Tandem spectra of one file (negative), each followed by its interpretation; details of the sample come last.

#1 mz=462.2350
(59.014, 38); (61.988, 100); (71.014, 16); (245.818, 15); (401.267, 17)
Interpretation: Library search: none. Tentative formulas, best first: C21H36NO10- (72% of fragment height). If C21H36NO10-: fragment formulas: 71.014 C3H3O2-, 59.014 C2H3O2-. Collision energy 27.5.

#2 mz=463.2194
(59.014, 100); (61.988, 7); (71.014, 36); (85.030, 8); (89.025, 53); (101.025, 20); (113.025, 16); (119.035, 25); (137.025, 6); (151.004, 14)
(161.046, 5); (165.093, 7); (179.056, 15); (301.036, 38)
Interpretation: Ion C21H35O11-, likely [M-H]- of C21H36O11; structure open. Class: Prenol lipids. Estimated probability 0.90. Collision energy 27.5.
Assigned peaks: m/z 179.056 C6H11O6-; m/z 165.093 C10H13O2-; m/z 161.046 C6H9O5-; m/z 137.025 C7H5O3-; m/z 119.035 C4H7O4-; m/z 113.025 C5H5O3-; m/z 101.025 C4H5O3-; m/z 89.025 C3H5O3-; m/z 85.030 C4H5O2-; m/z 71.014 C3H3O2-; m/z 59.014 C2H3O2-

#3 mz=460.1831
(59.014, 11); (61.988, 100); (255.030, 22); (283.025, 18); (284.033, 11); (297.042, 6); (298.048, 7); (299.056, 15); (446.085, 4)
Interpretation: Ion formula probably C20H30NO11-. Estimated probability 0.51. Collision energy 27.5.
Assigned peaks: m/z 59.014 C2H3O2-

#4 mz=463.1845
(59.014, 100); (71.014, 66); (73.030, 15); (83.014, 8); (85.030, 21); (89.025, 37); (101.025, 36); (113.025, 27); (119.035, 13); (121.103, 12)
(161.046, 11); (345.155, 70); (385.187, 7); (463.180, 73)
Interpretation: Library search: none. Tentative formulas, best first: C21H27N4O8- (97% of fragment height). By mass alone: 161.046 C6H9O5-, 121.103 C9H13-, 119.035 C4H7O4-, 113.025 C5H5O3-, 101.025 C4H5O3-, 89.025 C3H5O3-, 85.030 C4H5O2-, 83.014 C4H3O2-, 73.030 C3H5O2-, 71.014 C3H3O2-, 59.014 C2H3O2-. Collision energy 27.5.

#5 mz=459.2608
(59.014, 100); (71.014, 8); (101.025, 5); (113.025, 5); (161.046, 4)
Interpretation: Ion C23H39O9-, likely [M-H]- of C23H40O9; structure open. Estimated probability 0.74. Collision energy 27.5.
Assigned peaks: m/z 161.046 C6H9O5-; m/z 113.025 C5H5O3-; m/z 101.025 C4H5O3-; m/z 71.014 C3H3O2-; m/z 59.014 C2H3O2-

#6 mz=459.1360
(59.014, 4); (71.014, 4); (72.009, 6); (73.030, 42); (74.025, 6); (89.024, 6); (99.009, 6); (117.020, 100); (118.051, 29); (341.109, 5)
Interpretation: Ion C16H27O15-, likely [M-H]- of C16H28O15; structure open. Estimated probability 0.83. Collision energy 27.5.
Assigned peaks: m/z 341.109 C12H21O11-; m/z 117.020 C4H5O4-; m/z 99.009 C4H3O3-; m/z 89.024 C3H5O3-; m/z 73.030 C3H5O2-; m/z 71.014 C3H3O2-; m/z 59.014 C2H3O2-

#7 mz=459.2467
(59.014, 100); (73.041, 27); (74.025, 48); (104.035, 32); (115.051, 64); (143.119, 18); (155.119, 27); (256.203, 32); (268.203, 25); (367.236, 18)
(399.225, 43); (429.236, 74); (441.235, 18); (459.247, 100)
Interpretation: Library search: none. Tentative formulas, best first: C20H35N4O8- (92% of fragment height). If C20H35N4O8-: fragment formulas: 429.236 C19H33N4O7-, 399.225 C18H31N4O6-, 268.203 C14H26N3O2-, 256.203 C13H26N3O2-, 155.119 C8H15N2O-, 143.119 C7H15N2O-, 115.051 C4H7N2O2-, 104.035 C3H6NO3-, 74.025 C2H4NO2-, 73.041 C2H5N2O-, 59.014 C2H3O2-. Mass differences fit C2H4O2 to 399.225. Collision energy 27.5.

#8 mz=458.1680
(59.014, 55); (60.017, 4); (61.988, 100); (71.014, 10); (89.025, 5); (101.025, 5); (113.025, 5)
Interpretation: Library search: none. Tentative formulas, best first: C20H28NO11- (95% of fragment height); C21H32NO6S2- (95% of fragment height). By mass alone: 101.025 C4H5O3-, 89.025 C3H5O3-, 71.014 C3H3O2-, 59.014 C2H3O2-. Collision energy 27.5.

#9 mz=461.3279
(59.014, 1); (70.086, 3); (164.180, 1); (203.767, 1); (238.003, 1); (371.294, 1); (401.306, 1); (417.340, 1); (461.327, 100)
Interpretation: Ion formula probably C28H45O5-. Collision energy 27.5.

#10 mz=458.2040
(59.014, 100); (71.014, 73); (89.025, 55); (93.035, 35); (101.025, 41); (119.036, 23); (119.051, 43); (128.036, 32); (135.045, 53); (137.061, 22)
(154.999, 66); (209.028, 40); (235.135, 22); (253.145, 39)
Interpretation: Ion formula probably C21H32NO10-. Estimated probability 0.63. Collision energy 27.5.
Assigned peaks: m/z 253.145 C14H21O4-; m/z 235.135 C14H19O3-; m/z 137.061 C8H9O2-; m/z 135.045 C8H7O2-; m/z 128.036 C5H6NO3-; m/z 119.051 C8H7O-; m/z 119.036 C4H7O4-; m/z 101.025 C4H5O3-; m/z 93.035 C6H5O-; m/z 89.025 C3H5O3-; m/z 71.014 C3H3O2-; m/z 59.014 C2H3O2-

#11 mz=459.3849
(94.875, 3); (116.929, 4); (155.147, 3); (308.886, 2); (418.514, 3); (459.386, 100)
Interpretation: Ion formula C30H51O3-; adduct and structure open. Collision energy 27.5.

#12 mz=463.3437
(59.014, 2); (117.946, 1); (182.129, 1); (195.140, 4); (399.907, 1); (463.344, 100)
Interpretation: Ion formula probably C28H47O5-. Estimated probability 0.86. Collision energy 27.5.
Assigned peaks: m/z 463.344 precursor; m/z 195.140 C12H19O2-; m/z 59.014 C2H3O2-

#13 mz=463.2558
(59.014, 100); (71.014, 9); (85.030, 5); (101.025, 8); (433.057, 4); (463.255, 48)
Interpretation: Ion formula probably C22H39O10-. Estimated probability 0.57. Collision energy 27.5.
Assigned peaks: m/z 463.255 precursor; m/z 101.025 C4H5O3-; m/z 85.030 C4H5O2-; m/z 71.014 C3H3O2-; m/z 59.014 C2H3O2-

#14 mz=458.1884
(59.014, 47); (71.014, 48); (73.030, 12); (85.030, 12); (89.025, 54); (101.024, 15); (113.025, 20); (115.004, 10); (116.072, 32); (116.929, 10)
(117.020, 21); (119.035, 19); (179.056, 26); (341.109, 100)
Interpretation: Likely magnesium adduct ion: MgC17H30N4O9-. Estimated probability 0.52. Collision energy 27.5.

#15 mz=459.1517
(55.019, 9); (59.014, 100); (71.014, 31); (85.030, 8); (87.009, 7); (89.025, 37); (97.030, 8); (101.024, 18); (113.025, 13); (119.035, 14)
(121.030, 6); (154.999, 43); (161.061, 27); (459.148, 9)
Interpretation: Ion C20H27O12-, likely [M-H]- of C20H28O12; structure open. Estimated probability 0.84. Collision energy 27.5.
Assigned peaks: m/z 459.148 precursor; m/z 161.061 C10H9O2-; m/z 121.030 C7H5O2-; m/z 119.035 C4H7O4-; m/z 113.025 C5H5O3-; m/z 101.024 C4H5O3-; m/z 97.030 C5H5O2-; m/z 89.025 C3H5O3-; m/z 87.009 C3H3O3-; m/z 85.030 C4H5O2-; m/z 71.014 C3H3O2-; m/z 59.014 C2H3O2-; m/z 55.019 C3H3O-

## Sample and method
Study organism: Platycodon grandiflorus
Acquired on: Q Exactive
Dataset: Reference metabolome of Platycodon grandiflorus, several tissues, redundant spectra removed
